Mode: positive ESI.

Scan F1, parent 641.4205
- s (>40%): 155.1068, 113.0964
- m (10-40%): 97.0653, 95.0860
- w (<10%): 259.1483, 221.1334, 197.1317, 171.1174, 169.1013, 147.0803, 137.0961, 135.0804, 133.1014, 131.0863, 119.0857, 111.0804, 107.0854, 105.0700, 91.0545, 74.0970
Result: Tentatively Crassostreaxanthin A acetate, CC(=O)CC1CC(C)C(C)(CC(=O)C(C)=CC=CC(C)=CC=CC=C(C)C=CC=C(C)C#CC2=C(C)CC(OC(C)=O)CC2(C)C)O1 (C42H56O5, [M+H]+). It comes off at 688 s.
Annotated peaks: 95.0860 C7H11+ | 97.0653 C6H9O+ | 113.0964 C7H13O+ | 155.1068 C9H15O2+
Ranked candidates for C42H56O5 [M+H]+: 0.66 Crassostreaxanthin A acetate, CC(=O)CC1CC(C)C(C)(CC(=O)C(C)=CC=CC(C)=CC=CC=C(C)C=CC=C(C)C#CC2=C(C)CC(OC(C)=O)CC2(C)C)O1 | 0.34 other

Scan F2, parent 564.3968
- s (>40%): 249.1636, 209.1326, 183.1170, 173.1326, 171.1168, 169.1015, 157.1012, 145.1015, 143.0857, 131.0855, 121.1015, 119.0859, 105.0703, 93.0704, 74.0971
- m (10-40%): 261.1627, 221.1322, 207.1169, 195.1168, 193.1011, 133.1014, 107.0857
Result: Fragments with one fitting formula: 173.1326 C13H17+, 169.1015 C13H13+, 157.1012 C12H13+, 145.1015 C11H13+, 143.0857 C11H11+, 133.1014 C10H13+, 131.0855 C10H11+, 121.1015 C9H13+, 119.0859 C9H11+, 107.0857 C8H11+, 105.0703 C8H9+, 93.0704 C7H9+, 74.0971 C4H12N+. No confident formula. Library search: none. It comes off at 688 s.

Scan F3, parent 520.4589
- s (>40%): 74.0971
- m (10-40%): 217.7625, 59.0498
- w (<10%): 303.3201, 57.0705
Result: Fragments with one fitting formula: 74.0971 C4H12N+, 59.0498 C3H7O+, 57.0705 C4H9+. Candidate ion formulas, none certain: C29H62NO6+ (score 0.10, explains 74%). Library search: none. It comes off at 689 s.

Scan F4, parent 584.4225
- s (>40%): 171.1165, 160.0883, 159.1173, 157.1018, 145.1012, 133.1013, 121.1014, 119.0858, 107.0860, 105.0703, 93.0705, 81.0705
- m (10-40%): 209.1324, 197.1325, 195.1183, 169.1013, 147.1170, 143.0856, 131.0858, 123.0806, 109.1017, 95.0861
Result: Fragments with one fitting formula: 169.1013 C13H13+, 159.1173 C12H15+, 157.1018 C12H13+, 147.1170 C11H15+, 145.1012 C11H13+, 143.0856 C11H11+, 133.1013 C10H13+, 131.0858 C10H11+, 123.0806 C8H11O+, 121.1014 C9H13+, 119.0858 C9H11+, 109.1017 C8H13+, 107.0860 C8H11+, 105.0703 C8H9+, 95.0861 C7H11+, 93.0705 C7H9+, 81.0705 C6H9+. No confident formula. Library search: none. It comes off at 690 s.

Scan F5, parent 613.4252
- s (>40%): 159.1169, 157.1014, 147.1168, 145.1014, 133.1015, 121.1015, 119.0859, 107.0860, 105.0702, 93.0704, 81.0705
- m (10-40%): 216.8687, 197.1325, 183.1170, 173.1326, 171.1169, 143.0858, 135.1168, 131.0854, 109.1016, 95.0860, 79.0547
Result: Tentative composition C41H57O4+. It comes off at 691 s.
Annotated peaks: 79.0547 C6H7+ | 81.0705 C6H9+ | 93.0704 C7H9+ | 95.0860 C7H11+ | 105.0702 C8H9+ | 107.0860 C8H11+ | 109.1016 C8H13+ | 119.0859 C9H11+ | 121.1015 C9H13+ | 131.0854 C10H11+ | 133.1015 C10H13+ | 135.1168 C10H15+ | 143.0858 C11H11+ | 145.1014 C11H13+ | 147.1168 C11H15+ | 157.1014 C12H13+ | 159.1169 C12H15+ | 171.1169 C13H15+ | 173.1326 C13H17+ | 183.1170 C14H15+ | 197.1325 C15H17+

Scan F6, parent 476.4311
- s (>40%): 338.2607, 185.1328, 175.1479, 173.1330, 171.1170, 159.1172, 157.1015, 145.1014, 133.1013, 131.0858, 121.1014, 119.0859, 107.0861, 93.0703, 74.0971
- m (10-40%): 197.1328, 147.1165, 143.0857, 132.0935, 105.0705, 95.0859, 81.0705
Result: Tentative composition C27H58NO5+. A better scan would help confirm this. It comes off at 691 s.
Annotated peaks: 81.0705 C6H9+ | 93.0703 C7H9+ | 95.0859 C7H11+ | 105.0705 C8H9+ | 107.0861 C8H11+ | 119.0859 C9H11+ | 121.1014 C9H13+ | 131.0858 C10H11+ | 132.0935 C10H12+• | 133.1013 C10H13+ | 143.0857 C11H11+ | 145.1014 C11H13+ | 147.1165 C11H15+ | 157.1015 C12H13+ | 159.1172 C12H15+ | 171.1170 C13H15+ | 173.1330 C13H17+ | 175.1479 C13H19+ | 185.1328 C14H17+

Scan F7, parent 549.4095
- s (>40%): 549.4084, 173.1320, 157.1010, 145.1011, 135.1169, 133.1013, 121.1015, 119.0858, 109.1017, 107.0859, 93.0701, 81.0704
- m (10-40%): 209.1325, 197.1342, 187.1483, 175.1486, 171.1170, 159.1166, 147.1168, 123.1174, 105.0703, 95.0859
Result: Tentative composition C40H53O+. It comes off at 691 s.
Annotated peaks: 81.0704 C6H9+ | 93.0701 C7H9+ | 95.0859 C7H11+ | 105.0703 C8H9+ | 107.0859 C8H11+ | 109.1017 C8H13+ | 119.0858 C9H11+ | 121.1015 C9H13+ | 123.1174 C9H15+ | 133.1013 C10H13+ | 135.1169 C10H15+ | 145.1011 C11H13+ | 147.1168 C11H15+ | 157.1010 C12H13+ | 159.1166 C12H15+ | 171.1170 C13H15+ | 173.1320 C13H17+ | 175.1486 C13H19+ | 187.1483 C14H19+ | 209.1325 C16H17+ | 549.4084 C40H53O+ precursor

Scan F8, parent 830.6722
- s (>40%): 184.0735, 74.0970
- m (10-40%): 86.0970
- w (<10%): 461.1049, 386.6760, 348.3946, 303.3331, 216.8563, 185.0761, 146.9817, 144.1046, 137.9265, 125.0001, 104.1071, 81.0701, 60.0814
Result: Fragments with one fitting formula: 86.0970 C5H12N+, 74.0970 C4H12N+. No confident formula. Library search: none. It comes off at 693 s.

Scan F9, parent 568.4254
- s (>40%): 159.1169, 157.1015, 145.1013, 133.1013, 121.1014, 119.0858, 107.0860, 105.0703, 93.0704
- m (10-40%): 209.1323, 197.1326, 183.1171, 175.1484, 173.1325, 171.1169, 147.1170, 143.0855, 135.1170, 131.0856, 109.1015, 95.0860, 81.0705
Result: Tentative composition C40H55O2+. The selected precursor is its M+1 isotope peak. It comes off at 694 s.

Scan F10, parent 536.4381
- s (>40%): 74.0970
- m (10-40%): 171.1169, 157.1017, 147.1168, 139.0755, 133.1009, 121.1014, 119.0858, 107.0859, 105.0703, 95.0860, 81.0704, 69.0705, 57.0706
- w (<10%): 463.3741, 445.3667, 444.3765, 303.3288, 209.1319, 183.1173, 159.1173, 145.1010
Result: Fragments with one fitting formula: 171.1169 C13H15+, 159.1173 C12H15+, 157.1017 C12H13+, 147.1168 C11H15+, 121.1014 C9H13+, 119.0858 C9H11+, 107.0859 C8H11+, 105.0703 C8H9+, 95.0860 C7H11+, 81.0704 C6H9+, 74.0970 C4H12N+, 69.0705 C5H9+. No confident formula. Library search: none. It comes off at 696 s.

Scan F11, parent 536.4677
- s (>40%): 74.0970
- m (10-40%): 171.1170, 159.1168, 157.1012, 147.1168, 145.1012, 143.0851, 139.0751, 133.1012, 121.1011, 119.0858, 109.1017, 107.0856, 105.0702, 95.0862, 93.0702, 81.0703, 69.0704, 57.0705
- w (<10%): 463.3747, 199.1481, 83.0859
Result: Tentative composition C33H62NO4+. It comes off at 696 s.
Annotated peaks: 57.0705 C4H9+ | 69.0704 C5H9+ | 81.0703 C6H9+ | 83.0859 C6H11+ | 93.0702 C7H9+ | 95.0862 C7H11+ | 105.0702 C8H9+ | 107.0856 C8H11+ | 109.1017 C8H13+ | 119.0858 C9H11+ | 121.1011 C9H13+ | 133.1012 C10H13+ | 139.0751 C8H11O2+ | 143.0851 C11H11+ | 145.1012 C11H13+ | 147.1168 C11H15+ | 157.1012 C12H13+ | 159.1168 C12H15+ | 171.1170 C13H15+ | 199.1481 C15H19+

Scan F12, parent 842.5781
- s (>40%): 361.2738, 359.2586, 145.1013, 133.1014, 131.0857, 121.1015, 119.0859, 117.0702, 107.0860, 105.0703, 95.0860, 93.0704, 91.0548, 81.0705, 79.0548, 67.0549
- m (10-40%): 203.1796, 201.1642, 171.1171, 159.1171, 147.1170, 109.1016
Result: Fragments with one fitting formula: 171.1171 C13H15+, 159.1171 C12H15+, 147.1170 C11H15+, 145.1013 C11H13+, 133.1014 C10H13+, 131.0857 C10H11+, 121.1015 C9H13+, 119.0859 C9H11+, 117.0702 C9H9+, 109.1016 C8H13+, 107.0860 C8H11+, 105.0703 C8H9+, 95.0860 C7H11+, 93.0704 C7H9+, 91.0548 C7H7+, 81.0705 C6H9+, 79.0548 C6H7+. No confident formula. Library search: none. It comes off at 701 s.

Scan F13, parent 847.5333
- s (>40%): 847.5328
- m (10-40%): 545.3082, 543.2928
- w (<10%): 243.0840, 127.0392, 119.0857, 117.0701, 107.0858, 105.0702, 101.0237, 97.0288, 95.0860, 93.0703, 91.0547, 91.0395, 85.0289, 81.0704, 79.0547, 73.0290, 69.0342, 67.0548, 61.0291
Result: Fragments with one fitting formula: 127.0392 C6H7O3+, 119.0857 C9H11+, 117.0701 C9H9+, 107.0858 C8H11+, 105.0702 C8H9+, 101.0237 C4H5O3+, 97.0288 C5H5O2+, 95.0860 C7H11+, 93.0703 C7H9+, 91.0547 C7H7+, 91.0395 C3H7O3+, 85.0289 C4H5O2+, 81.0704 C6H9+, 79.0547 C6H7+, 73.0290 C3H5O2+, 69.0342 C4H5O+, 67.0548 C5H7+. No confident formula. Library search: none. It comes off at 702 s.

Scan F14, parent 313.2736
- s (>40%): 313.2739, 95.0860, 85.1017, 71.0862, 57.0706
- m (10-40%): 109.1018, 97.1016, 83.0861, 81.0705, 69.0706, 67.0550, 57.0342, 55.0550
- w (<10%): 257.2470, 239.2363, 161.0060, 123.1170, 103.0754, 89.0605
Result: Likely the lipid MG 16:0 (C19H38O4, [M+H-H2O]+). It comes off at 707 s.
Annotated peaks: 55.0550 C4H7+ | 57.0342 C3H5O+ | 57.0706 C4H9+ | 67.0550 C5H7+ | 69.0706 C5H9+ | 71.0862 C5H11+ | 81.0705 C6H9+ | 83.0861 C6H11+ | 85.1017 C6H13+ | 95.0860 C7H11+ | 97.1016 C7H13+ | 103.0754 C5H11O2+ | 109.1018 C8H13+ | 123.1170 C9H15+ | 313.2739 C19H37O3+ precursor

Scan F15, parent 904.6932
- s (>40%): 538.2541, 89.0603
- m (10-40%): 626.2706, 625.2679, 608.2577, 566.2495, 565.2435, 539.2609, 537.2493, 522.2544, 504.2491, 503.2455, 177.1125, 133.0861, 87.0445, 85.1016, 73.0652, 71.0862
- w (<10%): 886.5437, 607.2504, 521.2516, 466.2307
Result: The ion is C46H98NO15+. A better scan would help confirm this. Much of the strong signal is not assigned to this ion. It comes off at 708 s.

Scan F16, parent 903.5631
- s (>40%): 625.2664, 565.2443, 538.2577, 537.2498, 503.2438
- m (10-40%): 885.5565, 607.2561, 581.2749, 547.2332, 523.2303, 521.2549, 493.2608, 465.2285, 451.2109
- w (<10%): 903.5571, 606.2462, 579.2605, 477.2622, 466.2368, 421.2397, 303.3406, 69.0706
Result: [M+H]+ of C55H74N4O7; a weak lead is C=Cc1c(C)c2cc3nc(c4c5nc(cc6[nH]c(cc1[nH]2)c(C)c6CC)C(C)=C5C(=O)OC4(O)C(=O)OC)C(CCC(=O)OCC=C(C)CCCC(C)CCCC(C)CCCC(C)C)C3C or something close to it. Class: Tetrapyrroles and derivatives. It comes off at 709 s.
Annotated peaks: 69.0706 C5H9+ | 421.2397 C28H29N4+ | 451.2109 C25H29N3O5+• | 477.2622 C25H37N2O7+ | 503.2438 C31H35O6+ | 537.2498 C32H33N4O4+ | 538.2577 C29H36N3O7+ | 547.2332 C30H33N3O7+• | 579.2605 C34H35N4O5+ | 607.2561 C35H35N4O6+ | 625.2664 C35H37N4O7+ | 885.5565 C55H73N4O6+ (H2O lost) | 903.5571 C55H75N4O7+ precursor
Ranked candidates for C55H74N4O7 [M+H]+: 0.60 C=Cc1c(C)c2cc3nc(c4c5nc(cc6[nH]c(cc1[nH]2)c(C)c6CC)C(C)=C5C(=O)OC4(O)C(=O)OC)C(CCC(=O)OCC=C(C)CCCC(C)CCCC(C)CCCC(C)C)C3C | 0.40 other

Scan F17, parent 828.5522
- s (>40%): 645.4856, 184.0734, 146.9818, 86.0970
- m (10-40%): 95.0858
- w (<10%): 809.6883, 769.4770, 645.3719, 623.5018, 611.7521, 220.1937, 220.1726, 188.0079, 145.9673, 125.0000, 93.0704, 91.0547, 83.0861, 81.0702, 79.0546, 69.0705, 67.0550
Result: Tentative composition C46H80NNaO8P+. Class: Glycerophospholipids. It comes off at 718 s.
Annotated peaks: 67.0550 C5H7+ | 69.0705 C5H9+ | 79.0546 C6H7+ | 81.0702 C6H9+ | 83.0861 C6H11+ | 86.0970 C5H12N+ | 91.0547 C7H7+ | 93.0704 C7H9+ | 95.0858 C7H11+ | 146.9818 C2H5NaO4P+ | 188.0079 C4H8NNaO4P+

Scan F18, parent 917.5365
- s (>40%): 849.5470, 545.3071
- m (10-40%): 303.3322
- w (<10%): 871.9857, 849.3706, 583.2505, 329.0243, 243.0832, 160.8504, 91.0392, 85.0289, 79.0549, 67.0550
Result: Fragments with one fitting formula: 91.0392 C3H7O3+, 85.0289 C4H5O2+. No confident formula. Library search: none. It comes off at 724 s.

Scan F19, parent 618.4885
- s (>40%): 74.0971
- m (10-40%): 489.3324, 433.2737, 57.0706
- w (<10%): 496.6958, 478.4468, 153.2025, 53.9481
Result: Fragments with one fitting formula: 74.0971 C4H12N+. Candidate ion formulas, none certain: C41H64NO3+ (score 0.30, explains 44%). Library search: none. It comes off at 728 s.

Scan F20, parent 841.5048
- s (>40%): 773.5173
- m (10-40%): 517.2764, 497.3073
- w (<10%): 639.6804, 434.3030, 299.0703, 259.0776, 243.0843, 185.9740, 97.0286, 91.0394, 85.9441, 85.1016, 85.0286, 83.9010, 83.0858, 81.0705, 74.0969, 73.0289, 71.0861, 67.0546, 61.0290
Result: Fragments with one fitting formula: 91.0394 C3H7O3+, 85.0286 C4H5O2+, 61.0290 C2H5O2+. No confident formula. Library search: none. It comes off at 730 s.

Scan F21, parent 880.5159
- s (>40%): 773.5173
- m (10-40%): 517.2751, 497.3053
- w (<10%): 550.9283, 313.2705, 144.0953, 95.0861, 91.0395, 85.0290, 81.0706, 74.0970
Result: Fragments with one fitting formula: 91.0395 C3H7O3+, 85.0290 C4H5O2+, 74.0970 C4H12N+. No confident formula. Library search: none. It comes off at 731 s.

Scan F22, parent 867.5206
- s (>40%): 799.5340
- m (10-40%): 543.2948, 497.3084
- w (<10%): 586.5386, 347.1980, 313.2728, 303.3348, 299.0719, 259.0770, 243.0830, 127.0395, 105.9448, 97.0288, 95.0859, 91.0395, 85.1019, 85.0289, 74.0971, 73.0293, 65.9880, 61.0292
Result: Fragments with one fitting formula: 97.0288 C5H5O2+, 85.0289 C4H5O2+. No confident formula. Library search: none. It comes off at 742 s.

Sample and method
Source: Chondrus crispus
Acquired on: Q Exactive HF
Preparation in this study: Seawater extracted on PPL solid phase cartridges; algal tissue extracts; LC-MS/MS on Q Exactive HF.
Sample metadata: material: algal tissue extract; setting: kelp forest site 2
Project: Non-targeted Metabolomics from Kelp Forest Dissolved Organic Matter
Tags: Dissolved Organic Matter, DOM, Metabolomics, Kelp, Algae
Accession: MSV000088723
